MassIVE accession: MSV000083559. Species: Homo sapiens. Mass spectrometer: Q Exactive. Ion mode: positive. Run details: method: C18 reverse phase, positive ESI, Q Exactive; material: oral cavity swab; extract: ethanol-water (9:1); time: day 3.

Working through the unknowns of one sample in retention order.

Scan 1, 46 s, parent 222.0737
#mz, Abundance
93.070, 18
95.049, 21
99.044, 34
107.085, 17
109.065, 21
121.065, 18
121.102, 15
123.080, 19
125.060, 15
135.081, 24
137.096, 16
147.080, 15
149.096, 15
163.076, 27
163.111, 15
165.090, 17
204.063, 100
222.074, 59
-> Likely formula C9H13NO4 ([M+Na]+, ion C9H13NNaO4+). A better scan would help confirm this.
Fragment ions: 222.074 = C9H13NNaO4+ (precursor); 204.063 = C9H11NNaO3+; 125.060 = C7H9O2+; 121.065 = C8H9O+; 109.065 = C7H9O+; 107.085 = C8H11+; 99.044 = C5H7O2+; 95.049 = C6H7O+; 93.070 = C7H9+

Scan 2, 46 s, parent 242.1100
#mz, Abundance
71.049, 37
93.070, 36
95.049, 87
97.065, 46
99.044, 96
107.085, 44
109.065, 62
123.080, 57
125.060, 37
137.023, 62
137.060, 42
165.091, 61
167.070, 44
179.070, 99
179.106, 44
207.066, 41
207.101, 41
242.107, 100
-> No confident formula. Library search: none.

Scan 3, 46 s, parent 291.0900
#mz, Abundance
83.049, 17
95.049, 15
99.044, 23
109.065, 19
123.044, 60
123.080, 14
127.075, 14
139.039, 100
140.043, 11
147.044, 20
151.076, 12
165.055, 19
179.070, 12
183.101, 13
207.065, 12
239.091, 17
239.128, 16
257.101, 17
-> Neutral losses: H2S to 257.101. Formula candidates: C13H15N4O2S+, score 0.37; C12H19O6S+, score 0.13. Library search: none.

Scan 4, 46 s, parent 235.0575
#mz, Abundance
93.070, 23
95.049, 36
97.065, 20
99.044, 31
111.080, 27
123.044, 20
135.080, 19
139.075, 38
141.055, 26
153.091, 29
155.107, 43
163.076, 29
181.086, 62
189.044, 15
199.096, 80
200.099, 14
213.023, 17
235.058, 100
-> Composition C10H12NaO5+; not identified further. Another ion of the same compound would help confirm this.
Fragment ions: 235.058 = C10H12NaO5+ (precursor); 141.055 = C7H9O3+; 139.075 = C8H11O2+; 123.044 = C7H7O2+; 111.080 = C7H11O+; 99.044 = C5H7O2+; 97.065 = C6H9O+; 95.049 = C6H7O+; 93.070 = C7H9+

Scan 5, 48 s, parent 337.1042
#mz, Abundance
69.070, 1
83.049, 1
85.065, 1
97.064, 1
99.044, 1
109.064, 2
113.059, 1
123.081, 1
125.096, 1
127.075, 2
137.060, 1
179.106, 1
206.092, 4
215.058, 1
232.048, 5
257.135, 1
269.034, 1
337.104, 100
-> Tentative composition C18H18NaO5+. A better scan would help confirm this.
Fragment ions: 337.104 = C18H18NaO5+ (precursor); 179.106 = C11H15O2+; 137.060 = C8H9O2+; 127.075 = C7H11O2+; 113.059 = C6H9O2+; 109.064 = C7H9O+; 99.044 = C5H7O2+; 97.064 = C6H9O+; 85.065 = C5H9O+; 83.049 = C5H7O+; 69.070 = C5H9+

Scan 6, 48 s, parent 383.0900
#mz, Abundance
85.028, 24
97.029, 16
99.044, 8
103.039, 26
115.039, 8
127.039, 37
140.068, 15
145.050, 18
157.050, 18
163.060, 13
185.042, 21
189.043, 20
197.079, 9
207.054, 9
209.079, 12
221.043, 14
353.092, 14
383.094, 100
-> Tentative composition C15H20NaO10+.
Possible structures for C15H20O10 [M+Na]+ (probability): Glucosyringic acid, COc1cc(C(=O)O)cc(OC)c1OC1OC(CO)C(O)C(O)C1O (0.07); O=C(O)C(O)Cc1ccc(OC2OC(CO)C(O)C(O)C2O)c(O)c1 (0.04); not listed (0.89)
Fragment ions: 383.094 = C15H20NaO10+ (precursor); 221.043 = C9H10NaO5+; 209.079 = C9H14NaO4+; 197.079 = C8H14NaO4+; 185.042 = C6H10NaO5+; 163.060 = C6H11O5+; 157.050 = C7H9O4+; 145.050 = C6H9O4+; 127.039 = C6H7O3+; 115.039 = C5H7O3+; 103.039 = C4H7O3+; 99.044 = C5H7O2+; 97.029 = C5H5O2+; 85.028 = C4H5O2+

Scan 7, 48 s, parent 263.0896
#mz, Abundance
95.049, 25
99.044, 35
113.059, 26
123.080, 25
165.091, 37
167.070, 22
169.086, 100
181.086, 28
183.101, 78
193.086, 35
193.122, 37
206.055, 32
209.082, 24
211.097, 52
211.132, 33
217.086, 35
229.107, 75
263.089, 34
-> No confident formula. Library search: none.

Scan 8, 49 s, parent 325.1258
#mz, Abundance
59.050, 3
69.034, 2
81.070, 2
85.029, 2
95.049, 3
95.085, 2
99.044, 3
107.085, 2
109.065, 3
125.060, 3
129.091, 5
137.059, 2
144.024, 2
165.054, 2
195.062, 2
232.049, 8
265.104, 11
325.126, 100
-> Tentative composition C14H22NaO7+.
Fragment ions: 325.126 = C14H22NaO7+ (precursor); 265.104 = C12H18NaO5+; 195.062 = C8H12NaO4+; 165.054 = C9H9O3+; 137.059 = C8H9O2+; 129.091 = C7H13O2+; 125.060 = C7H9O2+; 109.065 = C7H9O+; 107.085 = C8H11+; 99.044 = C5H7O2+; 95.085 = C7H11+; 95.049 = C6H7O+; 85.029 = C4H5O2+; 81.070 = C6H9+; 69.034 = C4H5O+; 59.050 = C3H7O+

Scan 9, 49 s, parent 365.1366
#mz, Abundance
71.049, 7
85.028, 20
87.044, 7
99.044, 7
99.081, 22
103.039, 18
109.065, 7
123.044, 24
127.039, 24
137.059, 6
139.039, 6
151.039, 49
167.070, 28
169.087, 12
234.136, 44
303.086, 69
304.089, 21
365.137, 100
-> Tentative composition C20H22NaO5+. Another ion of the same compound would help confirm this.
Fragment ions: 365.137 = C20H22NaO5+ (precursor); 169.087 = C9H13O3+; 167.070 = C9H11O3+; 151.039 = C8H7O3+; 139.039 = C7H7O3+; 137.059 = C8H9O2+; 127.039 = C6H7O3+; 123.044 = C7H7O2+; 109.065 = C7H9O+; 103.039 = C4H7O3+; 99.081 = C6H11O+; 99.044 = C5H7O2+; 87.044 = C4H7O2+; 85.028 = C4H5O2+; 71.049 = C4H7O+

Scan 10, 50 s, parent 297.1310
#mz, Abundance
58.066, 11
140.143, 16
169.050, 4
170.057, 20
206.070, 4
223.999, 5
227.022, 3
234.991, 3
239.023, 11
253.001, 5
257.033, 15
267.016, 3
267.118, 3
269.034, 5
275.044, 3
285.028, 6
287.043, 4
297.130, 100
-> Tentative composition C13H22NaO6+. Another ion of the same compound would help confirm this.

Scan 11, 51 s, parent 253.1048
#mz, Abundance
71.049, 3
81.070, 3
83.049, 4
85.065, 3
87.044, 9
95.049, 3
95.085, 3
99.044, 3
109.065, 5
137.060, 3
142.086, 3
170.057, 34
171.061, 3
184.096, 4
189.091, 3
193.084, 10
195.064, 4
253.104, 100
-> Likely formula C11H18O5 ([M+Na]+, ion C11H18NaO5+). A better scan would help confirm this.
Fragment ions: 253.104 = C11H18NaO5+ (precursor); 193.084 = C9H14NaO3+; 137.060 = C8H9O2+; 109.065 = C7H9O+; 99.044 = C5H7O2+; 95.085 = C7H11+; 95.049 = C6H7O+; 87.044 = C4H7O2+; 85.065 = C5H9O+; 83.049 = C5H7O+; 81.070 = C6H9+; 71.049 = C4H7O+

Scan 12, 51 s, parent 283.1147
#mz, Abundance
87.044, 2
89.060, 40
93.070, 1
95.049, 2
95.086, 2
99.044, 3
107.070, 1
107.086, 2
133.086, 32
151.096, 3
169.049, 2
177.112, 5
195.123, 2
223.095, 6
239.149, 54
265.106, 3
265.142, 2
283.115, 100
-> Tentative composition C12H20NaO6+. A better scan would help confirm this.
Fragment ions: 283.115 = C12H20NaO6+ (precursor); 265.106 = C12H18NaO5+; 223.095 = C10H16NaO4+; 177.112 = C8H17O4+; 151.096 = C6H15O4+; 99.044 = C5H7O2+; 89.060 = C4H9O2+

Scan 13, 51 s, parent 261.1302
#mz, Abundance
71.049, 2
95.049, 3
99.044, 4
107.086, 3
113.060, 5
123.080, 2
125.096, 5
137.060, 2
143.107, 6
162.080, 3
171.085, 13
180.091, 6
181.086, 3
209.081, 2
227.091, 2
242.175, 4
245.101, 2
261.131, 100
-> Composition C10H22NaO6+; not identified further. Class: Organooxygen compounds. Another ion of the same compound would help confirm this.
Fragment ions: 261.131 = C10H22NaO6+ (precursor); 245.101 = C9H18NaO6+; 143.107 = C8H15O2+; 137.060 = C8H9O2+; 113.060 = C6H9O2+; 107.086 = C8H11+; 99.044 = C5H7O2+; 95.049 = C6H7O+; 71.049 = C4H7O+

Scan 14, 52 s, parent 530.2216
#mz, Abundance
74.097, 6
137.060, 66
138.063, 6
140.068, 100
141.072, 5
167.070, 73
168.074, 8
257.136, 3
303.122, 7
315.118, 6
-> Likely formula C24H32O12 ([M+NH4]+, ion C24H36NO12+). A better scan would help confirm this.
Fragment ions: 303.122 = C17H19O5+; 167.070 = C9H11O3+; 137.060 = C8H9O2+

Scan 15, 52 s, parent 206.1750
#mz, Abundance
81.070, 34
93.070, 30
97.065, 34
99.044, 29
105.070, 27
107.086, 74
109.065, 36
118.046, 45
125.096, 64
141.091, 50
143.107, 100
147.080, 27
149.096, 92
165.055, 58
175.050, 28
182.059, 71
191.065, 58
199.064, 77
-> Likely formula C10H20O3 ([M+NH4]+, ion C10H24NO3+). Some main peaks are unassigned, so the spectrum may be mixed.
